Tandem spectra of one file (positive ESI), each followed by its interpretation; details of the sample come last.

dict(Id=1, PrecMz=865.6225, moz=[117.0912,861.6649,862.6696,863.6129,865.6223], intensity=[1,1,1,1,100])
Best ion formula, uncertain: C44H90NaO14+. Another ion of the same compound would help confirm this. tR 8.1 min.

dict(Id=2, PrecMz=764.5566, moz=[79.0653,87.0435,99.0808,101.0965,108.0853,115.0746,117.0897,118.0967,137.1065,157.1229,159.1359,166.1272,175.1335,176.1321,195.1492,204.1528,215.1650,224.1672,231.1604,233.1750,234.1811,262.1949,263.1990,291.2151,291.7171,309.2338,320.2382,349.2578,367.2711,378.2834,425.3049,465.3413,483.3554,541.4030,657.4728,762.5726], intensity=[7,28,33,28,37,43,77,7,32,26,16,41,100,8,15,45,7,6,11,78,8,49,11,44,9,7,19,14,14,8,12,7,8,9,8,7], assignment=["","C4H7O2+","C6H11O+","C6H13O+","","C6H11O2+","","","","C9H17O2+","","","C9H19O3+","","","","","","C15H21NO+•","C12H25O4+","","","","","","","C23H30N+","","C21H37NO4+•","","C28H41O3+","","","","",""])
A weak lead: PC O-36:6, C44H78NO7P, [M+H]+. A better scan would help confirm this. Estimated probability 0.69. tR 8.3 min.

dict(Id=3, PrecMz=395.3672, moz=[81.0697,85.1017,93.0695,95.0844,97.1017,105.0705,107.0866,109.1004,111.1152,117.0697,119.0856,123.1156,129.0699,131.0853,133.1006,135.1156,137.1289,145.1003,146.1022,147.1160,148.1189,157.1014,159.1175,160.1199,161.1307,165.1646,173.1309,185.1284,187.1462,199.1463,213.1630,241.1924,255.2095,275.2714,301.2845,395.3675], intensity=[9,3,3,5,2,2,3,5,2,2,3,2,2,5,11,3,2,18,3,8,2,3,12,3,3,2,5,2,3,4,3,3,4,4,2,100], assignment=["C6H9+","C6H13+","C7H9+","","C7H13+","C8H9+","","C8H13+","","C9H9+","C9H11+","","C10H9+","C10H11+","C10H13+","","","C11H13+","","C11H15+","","C12H13+","C12H15+","","","","","","","","C16H21+","","C19H27+","","","precursor"])
Best ion formula, uncertain: C29H47+. Class: Steroids and steroid derivatives. Estimated probability 0.88. tR 8.2 min.
Possible structures (probability): Ikshusterol, CCC(CCC(C)C1CCC2C3C(O)C=C4CC(O)CCC4(C)C3CCC12C)C(C)C as [M+H-2H2O]+ 19%; Stigmast-4-ene-3,6-diol, CCC(CCC(C)C1CCC2C3CC(O)C4=CC(O)CCC4(C)C3CCC12C)C(C)C as [M+H-2H2O]+ 4%; CCC(CCC(C)C1CCC2C3C=CC4=CC=CCC4(C)C3CCC12C)C(C)C as [M+H]+ 4%; something else 73%

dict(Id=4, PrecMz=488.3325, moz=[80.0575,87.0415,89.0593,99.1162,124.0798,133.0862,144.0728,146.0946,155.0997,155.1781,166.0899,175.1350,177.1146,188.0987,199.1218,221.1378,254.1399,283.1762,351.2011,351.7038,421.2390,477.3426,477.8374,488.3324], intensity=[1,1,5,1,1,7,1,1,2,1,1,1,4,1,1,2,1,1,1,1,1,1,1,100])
By mass alone: 133.0862 C6H13O3+, 99.1162 C7H15+, 89.0593 C4H9O2+. Possible markers: 133.0862 (polyethylene glycol unit), 89.0593 (polyethylene glycol unit). tR 8.1 min.

dict(Id=5, PrecMz=423.3622, moz=[95.0858,107.0846,109.1010,119.0860,121.1010,123.1172,133.1013,135.1168,137.1305,145.1043,147.1158,149.1324,159.1166,161.1321,163.1485,173.1327,175.1473,187.1508,191.1776,193.1589,201.1635,203.1798,205.1583,205.1944,215.1801,217.1959,219.1734,231.1729,245.1915,259.2062,271.2416,327.2683,328.2714,339.2712,405.3549,423.3624], intensity=[9,8,17,8,21,11,17,9,7,5,12,8,9,11,6,5,9,5,9,7,7,6,12,12,6,12,28,6,6,5,6,63,9,25,6,100], assignment=["C7H11+","C8H11+","C8H13+","C9H11+","C9H13+","C9H15+","C10H13+","C10H15+","","","C11H15+","C11H17+","C12H15+","C12H17+","C12H19+","C13H17+","C13H19+","","","C13H21O+","C15H21+","C15H23+","C14H21O+","C15H25+","C16H23+","","C15H23O+","","","C18H27O+","C20H31+","C23H35O+","","","","precursor"])
C30H47O+; most likely C30H46O as [M+H]+. No structure assigned. Estimated probability 0.84. tR 8.2 min.

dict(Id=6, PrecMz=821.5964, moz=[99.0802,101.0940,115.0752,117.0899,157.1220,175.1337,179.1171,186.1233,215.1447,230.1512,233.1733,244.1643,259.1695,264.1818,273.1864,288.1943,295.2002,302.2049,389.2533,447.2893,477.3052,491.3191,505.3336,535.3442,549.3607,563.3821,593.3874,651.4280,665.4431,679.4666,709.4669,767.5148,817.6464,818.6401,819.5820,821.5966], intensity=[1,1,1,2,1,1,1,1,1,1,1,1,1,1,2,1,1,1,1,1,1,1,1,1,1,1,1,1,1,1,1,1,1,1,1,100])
Best ion formula, uncertain: C42H86NaO13+. Another ion of the same compound would help confirm this. tR 8.2 min.

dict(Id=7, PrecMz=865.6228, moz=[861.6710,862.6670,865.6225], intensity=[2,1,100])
Best ion formula, uncertain: C44H90NaO14+. Another ion of the same compound would help confirm this. tR 8.2 min.

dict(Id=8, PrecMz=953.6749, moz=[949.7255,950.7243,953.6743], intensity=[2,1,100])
Best ion formula, uncertain: C48H98NaO16+. Another ion of the same compound would help confirm this. tR 8.1 min.

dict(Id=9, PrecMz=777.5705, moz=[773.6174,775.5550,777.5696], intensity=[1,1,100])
Best ion formula, uncertain: C40H82NaO12+. Another ion of the same compound would help confirm this. tR 8.2 min.

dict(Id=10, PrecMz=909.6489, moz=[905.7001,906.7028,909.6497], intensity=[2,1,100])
Best ion formula, uncertain: C46H94NaO15+. Another ion of the same compound would help confirm this. tR 8.1 min.

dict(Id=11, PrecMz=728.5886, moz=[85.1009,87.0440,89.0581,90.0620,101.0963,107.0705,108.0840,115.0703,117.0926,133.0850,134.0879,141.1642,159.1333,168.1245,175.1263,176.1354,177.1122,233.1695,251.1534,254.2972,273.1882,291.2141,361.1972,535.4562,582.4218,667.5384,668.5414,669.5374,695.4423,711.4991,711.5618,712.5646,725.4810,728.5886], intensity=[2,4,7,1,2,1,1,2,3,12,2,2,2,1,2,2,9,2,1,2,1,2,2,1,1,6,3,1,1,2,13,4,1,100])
Tentatively CCCCCCCCCCCCCCCCCCOCCOCCOCCOCCOCCOCCOCCOCCOCCOCCO or a related isomer (C38H78O11, [M+NH4]+). tR 8.2 min.

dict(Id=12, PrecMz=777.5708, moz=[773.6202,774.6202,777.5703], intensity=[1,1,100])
The ion is C40H82NaO12+. Another ion of the same compound would help confirm this. tR 8.2 min.

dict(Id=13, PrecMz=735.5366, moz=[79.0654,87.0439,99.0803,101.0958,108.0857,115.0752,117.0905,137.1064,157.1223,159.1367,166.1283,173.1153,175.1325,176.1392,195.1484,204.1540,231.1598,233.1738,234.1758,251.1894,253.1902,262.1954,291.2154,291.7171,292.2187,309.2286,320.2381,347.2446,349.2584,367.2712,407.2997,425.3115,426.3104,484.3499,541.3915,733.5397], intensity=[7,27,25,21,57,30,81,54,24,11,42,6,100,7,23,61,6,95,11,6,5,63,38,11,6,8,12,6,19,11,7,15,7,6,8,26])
By mass alone: 157.1223 C9H17O2+, 115.0752 C6H11O2+, 101.0958 C6H13O+, 99.0803 C6H11O+, 87.0439 C4H7O2+. tR 8.2 min.

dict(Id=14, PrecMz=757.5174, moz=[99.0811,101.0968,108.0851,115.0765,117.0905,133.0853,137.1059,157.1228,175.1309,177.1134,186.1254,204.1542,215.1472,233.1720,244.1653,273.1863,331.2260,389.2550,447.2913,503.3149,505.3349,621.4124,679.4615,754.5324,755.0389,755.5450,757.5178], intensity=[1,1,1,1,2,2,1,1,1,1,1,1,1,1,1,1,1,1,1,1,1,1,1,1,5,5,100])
By mass alone: 157.1228 C9H17O2+, 99.0811 C6H11O+. tR 8.2 min.

dict(Id=15, PrecMz=733.5436, moz=[99.0804,101.0965,108.0854,115.0752,117.0903,137.1060,157.1210,166.1281,175.1330,195.1481,204.1528,233.1741,262.1965,291.2162,729.5895,733.5440], intensity=[1,1,1,1,2,2,1,1,3,1,2,3,2,1,1,100], assignment=["C6H11O+","C6H13O+","","C6H11O2+","C6H13O2+","","","","C9H19O3+","","","C12H25O4+","","C15H31O5+","","precursor"])
Tentatively CCCCCCCCCCCCCCCCCCOCCOCCOCCOCCOCCOCCOCCOCCOCCOCCO or a related isomer (C38H78O11, [M+Na]+). Class: Organooxygen compounds. Another ion of the same compound would help confirm this. Estimated probability 0.51. tR 8.2 min.

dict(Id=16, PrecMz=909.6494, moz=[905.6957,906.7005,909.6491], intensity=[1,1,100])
Best ion formula, uncertain: C46H94NaO15+. Another ion of the same compound would help confirm this. tR 8.2 min.
